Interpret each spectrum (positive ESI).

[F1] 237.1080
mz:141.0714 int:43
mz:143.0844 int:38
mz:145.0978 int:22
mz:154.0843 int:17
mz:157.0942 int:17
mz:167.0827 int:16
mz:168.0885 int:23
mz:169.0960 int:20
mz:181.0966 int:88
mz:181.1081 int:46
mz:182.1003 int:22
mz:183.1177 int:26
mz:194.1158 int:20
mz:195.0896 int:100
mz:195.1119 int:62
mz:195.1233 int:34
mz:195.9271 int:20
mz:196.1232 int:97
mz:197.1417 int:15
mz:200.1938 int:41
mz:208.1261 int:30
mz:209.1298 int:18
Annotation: By mass alone: 168.0885 C6H10N5O+, 145.0978 C6H13N2O2+. No confident formula. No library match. Retention 401 s.

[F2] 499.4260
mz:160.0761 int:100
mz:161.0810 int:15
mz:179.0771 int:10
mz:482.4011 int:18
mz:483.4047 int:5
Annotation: [M+H]+ of C32H54N2O2; probably N-behenoyl-5-hydroxytryptamide, CCCCCCCCCCCCCCCCCCCCCC(=O)NCCc1c[nH]c2ccc(O)cc12 or a near isomer. Class: Indoles and derivatives. (p = 0.86). Retention 403 s.
Assigned peaks: 482.4011: C32H52NO2+ (NH3 lost) | 160.0761: C10H10NO+
Possible structures for C32H54N2O2 [M+H]+ (probability): N-behenoyl-5-hydroxytryptamide, CCCCCCCCCCCCCCCCCCCCCC(=O)NCCc1c[nH]c2ccc(O)cc12 (86%) | something else (14%)

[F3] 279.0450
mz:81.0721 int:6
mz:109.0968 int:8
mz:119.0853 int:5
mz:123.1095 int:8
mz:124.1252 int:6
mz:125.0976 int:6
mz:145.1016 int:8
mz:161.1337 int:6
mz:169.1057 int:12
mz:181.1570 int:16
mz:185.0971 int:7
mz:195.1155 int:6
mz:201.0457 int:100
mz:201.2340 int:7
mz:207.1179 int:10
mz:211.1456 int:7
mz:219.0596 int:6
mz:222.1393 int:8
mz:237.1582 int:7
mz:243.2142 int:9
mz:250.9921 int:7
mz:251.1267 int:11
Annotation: No confident formula. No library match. Retention 403 s.

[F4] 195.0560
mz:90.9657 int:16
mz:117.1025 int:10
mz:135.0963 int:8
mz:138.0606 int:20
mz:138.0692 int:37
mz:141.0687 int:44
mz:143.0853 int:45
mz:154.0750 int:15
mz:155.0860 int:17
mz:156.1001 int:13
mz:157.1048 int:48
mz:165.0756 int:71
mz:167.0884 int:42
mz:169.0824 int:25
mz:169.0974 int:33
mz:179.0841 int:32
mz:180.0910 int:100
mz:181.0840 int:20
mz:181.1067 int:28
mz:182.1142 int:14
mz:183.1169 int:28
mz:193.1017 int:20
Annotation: By mass alone: 143.0853 C11H11+. No confident formula. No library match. Retention 403 s.

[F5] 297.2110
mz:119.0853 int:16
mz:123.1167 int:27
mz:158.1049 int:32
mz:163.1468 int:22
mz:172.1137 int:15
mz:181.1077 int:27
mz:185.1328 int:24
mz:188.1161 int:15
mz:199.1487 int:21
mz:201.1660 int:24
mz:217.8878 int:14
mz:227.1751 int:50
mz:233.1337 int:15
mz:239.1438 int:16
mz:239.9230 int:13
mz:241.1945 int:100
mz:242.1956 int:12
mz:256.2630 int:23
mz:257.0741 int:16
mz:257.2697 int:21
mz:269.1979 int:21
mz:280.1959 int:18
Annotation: By mass alone: 123.1167 C9H15+. No confident formula. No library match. Retention 403 s.

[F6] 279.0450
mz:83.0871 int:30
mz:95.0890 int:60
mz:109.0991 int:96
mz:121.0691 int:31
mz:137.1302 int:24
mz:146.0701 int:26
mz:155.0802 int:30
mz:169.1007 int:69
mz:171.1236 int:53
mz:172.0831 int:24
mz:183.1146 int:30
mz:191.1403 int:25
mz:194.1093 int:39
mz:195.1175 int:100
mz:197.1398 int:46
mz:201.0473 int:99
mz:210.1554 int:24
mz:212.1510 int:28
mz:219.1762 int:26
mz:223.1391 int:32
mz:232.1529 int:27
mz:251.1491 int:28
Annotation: No confident formula. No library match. Retention 404 s.

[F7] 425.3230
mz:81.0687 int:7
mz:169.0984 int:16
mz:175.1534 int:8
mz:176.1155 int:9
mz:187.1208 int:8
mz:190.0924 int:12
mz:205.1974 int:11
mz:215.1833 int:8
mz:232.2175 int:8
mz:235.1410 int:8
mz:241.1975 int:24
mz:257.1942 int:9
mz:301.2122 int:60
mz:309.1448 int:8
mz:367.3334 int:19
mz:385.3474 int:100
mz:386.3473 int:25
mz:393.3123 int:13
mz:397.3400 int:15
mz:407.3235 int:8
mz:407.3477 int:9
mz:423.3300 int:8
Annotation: No confident formula. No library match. Retention 404 s.

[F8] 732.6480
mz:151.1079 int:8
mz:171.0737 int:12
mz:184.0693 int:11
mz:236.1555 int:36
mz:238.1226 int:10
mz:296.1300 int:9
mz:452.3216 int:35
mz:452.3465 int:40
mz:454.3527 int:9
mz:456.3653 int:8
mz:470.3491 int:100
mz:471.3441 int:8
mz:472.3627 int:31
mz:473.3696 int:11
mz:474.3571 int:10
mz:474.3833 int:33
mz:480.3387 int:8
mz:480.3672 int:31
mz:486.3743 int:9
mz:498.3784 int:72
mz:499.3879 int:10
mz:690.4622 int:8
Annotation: By mass alone: 151.1079 C5H15N2O3+. No confident formula. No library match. Retention 404 s.

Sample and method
Acquired on: Xevo TQ MS
Run type: blank
Project: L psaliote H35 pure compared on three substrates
